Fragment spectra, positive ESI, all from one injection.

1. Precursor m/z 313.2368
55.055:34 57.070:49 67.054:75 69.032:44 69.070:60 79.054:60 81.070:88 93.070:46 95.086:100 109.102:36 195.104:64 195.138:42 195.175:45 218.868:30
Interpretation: Probably FA 18:2;O2, C18H32O4, as [M+H]+.
Peaks: 55.055: C4H7+ | 57.070: C4H9+ | 67.054: C5H7+ | 69.070: C5H9+ | 79.054: C6H7+ | 81.070: C6H9+ | 93.070: C7H9+ | 95.086: C7H11+ | 109.102: C8H13+ | 195.138: C12H19O2+ | 195.175: C13H23O+

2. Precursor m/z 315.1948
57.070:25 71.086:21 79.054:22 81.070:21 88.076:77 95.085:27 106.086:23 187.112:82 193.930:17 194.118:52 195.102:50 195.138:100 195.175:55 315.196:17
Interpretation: Tentative composition C20H27O3+.
Peaks: 57.070: C4H9+ | 71.086: C5H11+ | 79.054: C6H7+ | 81.070: C6H9+ | 95.085: C7H11+ | 187.112: C13H15O+ | 195.102: C11H15O3+ | 195.138: C12H19O2+ | 195.175: C13H23O+ | 315.196: precursor

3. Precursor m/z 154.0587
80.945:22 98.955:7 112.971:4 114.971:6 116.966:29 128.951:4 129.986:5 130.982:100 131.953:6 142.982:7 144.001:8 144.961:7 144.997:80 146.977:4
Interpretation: Tentative composition C4H9N3NaO2+. The call may need more than this one scan. Much of the strong signal is not assigned to this ion.
